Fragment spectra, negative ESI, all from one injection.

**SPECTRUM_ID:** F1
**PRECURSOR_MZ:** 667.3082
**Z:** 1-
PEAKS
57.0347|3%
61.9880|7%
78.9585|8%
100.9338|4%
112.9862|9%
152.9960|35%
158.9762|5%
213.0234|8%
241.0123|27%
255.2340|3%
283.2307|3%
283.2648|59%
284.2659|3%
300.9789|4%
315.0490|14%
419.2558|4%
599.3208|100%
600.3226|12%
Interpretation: A weak lead: LPI 18:0, C27H53O12P, [M-H+HCOONa]-. Another ion of the same compound would help confirm this. Retention 349 s. Collision energy 28.
Peak assignments: m/z 283.2648 C18H35O2-; m/z 112.9862 C2H2NaO4-; m/z 78.9585 O3P-

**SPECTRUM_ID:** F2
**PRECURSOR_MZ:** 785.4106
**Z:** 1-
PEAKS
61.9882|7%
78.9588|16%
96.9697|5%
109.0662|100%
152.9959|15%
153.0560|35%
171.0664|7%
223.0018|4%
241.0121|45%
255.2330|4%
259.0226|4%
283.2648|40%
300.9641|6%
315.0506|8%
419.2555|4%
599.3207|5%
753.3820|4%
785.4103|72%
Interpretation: Fragments with one fitting formula: 153.0560 C8H9O3-, 109.0662 C7H9O-. Retention 350 s. Collision energy 28.

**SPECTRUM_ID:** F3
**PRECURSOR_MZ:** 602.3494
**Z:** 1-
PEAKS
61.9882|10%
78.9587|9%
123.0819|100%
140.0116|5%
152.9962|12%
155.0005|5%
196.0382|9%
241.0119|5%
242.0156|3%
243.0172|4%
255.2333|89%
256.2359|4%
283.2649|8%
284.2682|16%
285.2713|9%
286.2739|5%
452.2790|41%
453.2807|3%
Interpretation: Best ion formula, uncertain: C30H53NO9P-. Retention 351 s. Collision energy 28.
Peak assignments: m/z 452.2790 C21H43NO7P- (C9H10O2 lost); m/z 283.2649 C18H35O2-; m/z 255.2333 C16H31O2-; m/z 241.0119 C6H10O8P-; m/z 196.0382 C5H11NO5P-; m/z 152.9962 C3H6O5P-; m/z 140.0116 C2H7NO4P-; m/z 123.0819 C8H11O-; m/z 78.9587 O3P-

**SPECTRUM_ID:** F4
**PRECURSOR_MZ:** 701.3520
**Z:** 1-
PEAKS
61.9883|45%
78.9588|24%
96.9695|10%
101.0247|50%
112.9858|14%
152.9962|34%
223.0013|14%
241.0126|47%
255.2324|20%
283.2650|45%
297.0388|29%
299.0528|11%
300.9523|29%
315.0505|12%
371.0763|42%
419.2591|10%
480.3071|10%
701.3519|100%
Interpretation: Fragments with one fitting formula: 101.0247 C4H5O3-. Retention 351 s. Collision energy 28.

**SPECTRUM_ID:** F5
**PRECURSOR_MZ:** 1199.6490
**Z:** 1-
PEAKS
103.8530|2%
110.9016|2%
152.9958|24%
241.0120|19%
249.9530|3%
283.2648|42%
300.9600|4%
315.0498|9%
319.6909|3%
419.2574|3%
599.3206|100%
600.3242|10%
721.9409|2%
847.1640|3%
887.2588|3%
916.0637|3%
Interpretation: Ion formula C54H105O24P2-; adduct and structure open. Another ion of the same compound would help confirm this. Much of the strong signal is not assigned to this ion. Retention 351 s. Collision energy 28.

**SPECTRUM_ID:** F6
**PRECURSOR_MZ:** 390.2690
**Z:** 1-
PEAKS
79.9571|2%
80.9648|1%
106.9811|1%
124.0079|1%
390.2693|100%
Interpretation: Tentatively Tau-C18:0, CCCCCCCCCCCCCCCCCC(=O)NCCS(=O)(=O)O or a related isomer (C20H41NO4S, [M-H]-). Retention 352 s. Collision energy 28.
Peak assignments: m/z 390.2693 C20H40NO4S- (precursor); m/z 124.0079 C2H6NO3S-; m/z 106.9811 C2H3O3S-; m/z 80.9648 HO3S-
Ranked candidates for C20H41NO4S [M-H]-: 0.60 Tau-C18:0, CCCCCCCCCCCCCCCCCC(=O)NCCS(=O)(=O)O; 0.40 other

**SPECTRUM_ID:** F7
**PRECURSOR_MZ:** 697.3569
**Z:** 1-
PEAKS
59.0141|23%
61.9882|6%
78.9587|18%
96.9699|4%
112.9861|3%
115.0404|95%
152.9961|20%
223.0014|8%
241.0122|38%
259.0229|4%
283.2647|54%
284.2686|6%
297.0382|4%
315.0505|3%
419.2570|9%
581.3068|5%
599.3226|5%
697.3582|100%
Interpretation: A weak lead: PI 23:1;O, C32H59O14P, [M-H]-. Retention 352 s. Collision energy 28.
Peak assignments: m/z 697.3582 C32H58O14P- (precursor); m/z 599.3226 C27H52O12P- (C5H6O2 lost); m/z 419.2570 C21H40O6P-; m/z 297.0382 C9H14O9P-; m/z 283.2647 C18H35O2-; m/z 259.0229 C6H12O9P-; m/z 241.0122 C6H10O8P-; m/z 223.0014 C6H8O7P-; m/z 152.9961 C3H6O5P-; m/z 115.0404 C5H7O3-; m/z 96.9699 H2O4P-; m/z 78.9587 O3P-; m/z 59.0141 C2H3O2-

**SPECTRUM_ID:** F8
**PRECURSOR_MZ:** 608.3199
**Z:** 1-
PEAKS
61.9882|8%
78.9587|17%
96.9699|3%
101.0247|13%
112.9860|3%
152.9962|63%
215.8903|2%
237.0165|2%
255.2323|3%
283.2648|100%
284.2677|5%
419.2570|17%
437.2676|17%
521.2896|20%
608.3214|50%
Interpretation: Best ion formula, uncertain: C28H51NO11P-. Another ion of the same compound would help confirm this. Retention 352 s. Collision energy 28.
Peak assignments: m/z 608.3214 C28H51NO11P- (precursor); m/z 521.2896 C25H46O9P- (C3H5NO2 lost); m/z 437.2676 C21H42O7P- (C7H9NO4 lost); m/z 419.2570 C21H40O6P- (C7H11NO5 lost); m/z 283.2648 C18H35O2-; m/z 152.9962 C3H6O5P-; m/z 101.0247 C4H5O3-; m/z 78.9587 O3P-

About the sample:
Species: Mus musculus
Instrument: Thermo Q Exactive HF hybrid Orbitrap
Study design: Lipidomics of liver from wild-type and Cyp2c44 knockout mice on standard chow, testing whether loss of the epoxygenase changes hepatic lipid and fatty acid levels. Liver homogenates were analysed in positive and negative ionisation modes.
Medium: standard chow diet
Material: liver
Project: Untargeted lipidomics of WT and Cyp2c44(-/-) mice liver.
